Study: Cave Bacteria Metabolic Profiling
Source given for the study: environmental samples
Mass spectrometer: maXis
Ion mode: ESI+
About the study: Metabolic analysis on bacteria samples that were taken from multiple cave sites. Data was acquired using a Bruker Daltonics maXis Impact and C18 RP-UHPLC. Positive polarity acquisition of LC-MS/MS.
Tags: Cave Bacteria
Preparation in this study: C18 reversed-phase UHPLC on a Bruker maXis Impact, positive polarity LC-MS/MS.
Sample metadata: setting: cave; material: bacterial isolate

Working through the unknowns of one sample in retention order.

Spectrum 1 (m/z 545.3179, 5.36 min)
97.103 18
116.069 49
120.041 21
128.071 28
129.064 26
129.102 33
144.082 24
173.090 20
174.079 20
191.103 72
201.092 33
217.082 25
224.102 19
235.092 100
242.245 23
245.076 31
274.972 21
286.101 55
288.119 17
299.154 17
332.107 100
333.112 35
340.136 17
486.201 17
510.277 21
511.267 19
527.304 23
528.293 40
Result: Mass differences fit NH3 to 528.293, H2O to 527.304. Small ions: 116.069 C5H10NO2+.

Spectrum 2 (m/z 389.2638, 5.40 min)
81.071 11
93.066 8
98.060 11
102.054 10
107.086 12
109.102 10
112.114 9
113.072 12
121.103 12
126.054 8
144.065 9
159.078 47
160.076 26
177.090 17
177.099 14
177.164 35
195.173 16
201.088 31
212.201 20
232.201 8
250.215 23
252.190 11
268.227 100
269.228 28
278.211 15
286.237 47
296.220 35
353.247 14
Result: Small ions: 121.103 C9H13+, 113.072 C5H9N2O+, 112.114 C7H14N+, 109.102 C8H13+, 107.086 C8H11+, 102.054 C4H8NO2+, 81.071 C6H9+. Ranked ion formulas (unconfirmed): C19H37N2O6+ (score 0.30, explains 95%).

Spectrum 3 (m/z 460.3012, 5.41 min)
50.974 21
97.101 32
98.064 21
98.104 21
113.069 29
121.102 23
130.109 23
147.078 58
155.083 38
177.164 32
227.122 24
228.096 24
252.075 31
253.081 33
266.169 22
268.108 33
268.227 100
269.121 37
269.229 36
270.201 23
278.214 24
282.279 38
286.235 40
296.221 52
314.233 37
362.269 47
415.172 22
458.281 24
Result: Small ions: 97.101 C7H13+. Ranked ion formulas (unconfirmed): C22H42N3O7+ (score 0.11, explains 91%).

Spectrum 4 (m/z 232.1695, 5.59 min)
95.061 9
98.989 9
103.051 21
105.035 10 C7H5O+
105.070 100 C8H9+
106.074 15
113.097 6 C7H13O+
120.091 8
122.098 9 C8H12N+
125.076 8
131.066 7
131.088 8
133.099 8
133.932 10
135.115 8 C10H15+
144.081 9 C10H10N+
148.076 7 C9H10NO+
149.128 6
152.114 8
159.113 7
161.060 8
165.126 9 C11H17O+
165.914 9
170.916 8
173.140 7
206.128 8
215.181 10
232.169 12 precursor
Result: Ion formula probably C15H22NO+. Confidence 0.82.

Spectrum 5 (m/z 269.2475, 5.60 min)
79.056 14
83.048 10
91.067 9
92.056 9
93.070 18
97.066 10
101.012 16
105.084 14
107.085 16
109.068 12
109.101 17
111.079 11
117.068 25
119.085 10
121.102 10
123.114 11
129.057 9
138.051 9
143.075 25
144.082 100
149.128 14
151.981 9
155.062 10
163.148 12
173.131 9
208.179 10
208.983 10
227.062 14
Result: Not annotated.

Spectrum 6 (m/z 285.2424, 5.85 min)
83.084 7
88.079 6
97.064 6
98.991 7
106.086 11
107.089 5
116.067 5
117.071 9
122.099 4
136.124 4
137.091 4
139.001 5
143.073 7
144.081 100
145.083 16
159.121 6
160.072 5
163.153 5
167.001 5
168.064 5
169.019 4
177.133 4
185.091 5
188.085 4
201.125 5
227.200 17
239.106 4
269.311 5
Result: Small ions: 83.084 C6H11+.

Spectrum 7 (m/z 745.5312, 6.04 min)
102.054 12 C4H8NO2+
116.073 17
159.077 26 C6H11N2O3+
166.121 14
185.166 13 C10H21N2O+
189.087 15 C7H13N2O4+
189.128 12 C13H17O+
246.109 13 C9H16N3O5+
247.130 14 C10H19N2O5+
270.242 82 C16H32NO2+
271.244 26
280.227 15 C17H30NO2+
287.154 14
288.189 13
298.238 100 C17H32NO3+
299.244 49
342.159 13 C22H20N3O+
355.260 28
356.090 13
373.267 43
395.245 26
418.253 15 C19H36N3O7+
437.191 29 C16H29N4O10+
479.161 13
545.791 12
609.237 13
706.530 14 C36H72N3O10+
707.296 17
Result: Ion formula probably C38H73N4O10+. This ion alone may not settle the call. Confidence 0.65.

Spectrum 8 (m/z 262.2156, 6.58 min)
77.039 11 C6H5+
79.054 10 C6H7+
85.069 13
103.056 26 C8H7+
105.069 100 C8H9+
106.074 15
109.104 9
129.073 7
130.078 9
144.076 8
156.079 7
158.149 9
159.113 8
161.057 7
161.130 9
163.089 8
164.076 8
178.132 8
181.080 10
183.097 8
184.100 8
185.104 7
200.108 11
214.217 7
217.074 9
235.170 8
236.085 7
260.139 10
Result: Ion formula probably C17H28NO+. Confidence 0.60.

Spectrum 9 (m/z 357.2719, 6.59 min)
85.102 23 C6H13+
87.059 21
95.083 16
102.056 25 C4H8NO2+
102.092 17 C5H12NO+
116.037 25
130.127 15
133.060 100 C4H9N2O3+
141.074 17
154.101 19
170.905 16
172.098 20 C8H14NO3+
179.783 21
187.146 16
194.111 17
218.139 14 C10H20NO4+
242.251 70
250.186 15
279.186 17
283.103 18
287.204 18
297.214 16 C16H29N2O3+
298.273 22 C18H36NO2+
310.862 15
313.106 19
313.201 16
327.002 16
329.217 17
Result: C19H37N2O4+; most likely C19H36N2O4 as [M+H]+. No structure assigned. Class: Carboxylic acids and derivatives. A better scan would help confirm this. Confidence 0.74.
Possible structures for C19H36N2O4 [M+H]+ (probability): 0.07 4-amino-4-oxo-2-(pentadecanoylamino)butanoic acid, CCCCCCCCCCCCCCC(=O)NC(CC(N)=O)C(=O)O (in silico) | 0.93 not listed

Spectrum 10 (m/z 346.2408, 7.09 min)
91.056 13
99.090 10
104.055 21 C4H10NS+
109.103 12 C8H13+
119.087 10 C9H11+
120.082 100 C8H10N+
122.075 11
123.117 11 C9H15+
131.051 11
133.029 27
133.090 10
137.079 9
147.081 11 C10H11O+
147.114 12
150.059 36 C5H12NO2S+
158.960 11
166.088 11
171.983 10
177.128 10 C12H17O+
191.179 10 C14H23+
223.108 11
245.066 10
257.151 11
269.051 12
275.057 9
298.245 14
306.201 10
322.860 10
Result: C18H36NO3S+; most likely C18H35NO3S as [M+H]+. No structure assigned. Class: Carboxylic acids and derivatives. Confidence 0.75.

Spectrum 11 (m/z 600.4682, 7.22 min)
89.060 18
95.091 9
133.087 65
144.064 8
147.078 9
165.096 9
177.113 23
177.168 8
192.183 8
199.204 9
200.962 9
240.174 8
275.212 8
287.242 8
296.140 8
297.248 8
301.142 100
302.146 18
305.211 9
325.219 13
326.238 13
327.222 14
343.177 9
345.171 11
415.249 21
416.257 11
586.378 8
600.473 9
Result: The ion is C30H66NO10+.

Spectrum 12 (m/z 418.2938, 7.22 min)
91.049 19
99.007 18 C4H3O3+
107.085 34 C8H11+
117.072 22 C9H9+
120.091 22
127.040 24 C6H7O3+
136.073 100
137.081 19 C5H13O4+
137.135 20
147.043 35 C9H7O2+
148.045 22
149.025 19 C8H5O3+
152.980 22
165.054 83 C9H9O3+
167.058 23
171.061 23
182.083 38 C9H12NO3+
184.040 20 C11H6NO2+
194.114 20
202.079 19
202.111 21
219.141 24
247.102 20
293.142 33
303.207 20 C23H27+
322.225 24
331.204 20
337.192 20
Result: Probably FA 16:1 amide of tyrosine, C25H39NO4, as [M+H]+. Confidence 0.75.

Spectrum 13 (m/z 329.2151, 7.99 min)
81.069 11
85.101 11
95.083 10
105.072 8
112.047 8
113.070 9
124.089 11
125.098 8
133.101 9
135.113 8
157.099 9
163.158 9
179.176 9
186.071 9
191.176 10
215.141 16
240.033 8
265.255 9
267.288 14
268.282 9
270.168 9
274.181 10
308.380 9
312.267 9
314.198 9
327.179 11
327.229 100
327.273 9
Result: Ion formula probably C18H33O3S+. This ion alone may not settle the call. Much of the strong signal is not assigned to this ion.

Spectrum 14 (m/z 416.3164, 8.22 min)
95.086 4 C7H11+
103.056 5 C8H7+
107.049 3
120.081 100 C8H10N+
121.084 11
131.049 7 C9H7O+
149.060 5 C9H9O2+
166.087 38 C9H12NO2+
167.093 8
Result: Probably FA 17:1 amide of phenylalanine, C26H41NO3, as [M+H]+. Confidence 0.70.

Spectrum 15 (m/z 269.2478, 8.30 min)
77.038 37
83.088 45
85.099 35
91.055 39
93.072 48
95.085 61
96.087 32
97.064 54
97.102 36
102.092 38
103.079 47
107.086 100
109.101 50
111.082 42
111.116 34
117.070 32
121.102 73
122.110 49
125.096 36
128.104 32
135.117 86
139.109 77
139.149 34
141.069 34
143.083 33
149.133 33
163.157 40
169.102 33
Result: Ion formula probably C17H33O2+.

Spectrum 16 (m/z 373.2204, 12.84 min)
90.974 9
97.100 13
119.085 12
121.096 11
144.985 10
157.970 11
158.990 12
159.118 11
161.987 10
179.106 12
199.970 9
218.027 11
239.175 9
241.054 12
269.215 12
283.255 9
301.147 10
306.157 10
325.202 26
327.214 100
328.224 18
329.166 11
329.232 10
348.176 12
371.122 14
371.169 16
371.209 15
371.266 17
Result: Mass differences fit CH2O2 to 327.214. Small ions: 121.096 C4H13N2O2+, 97.100 C7H13+.
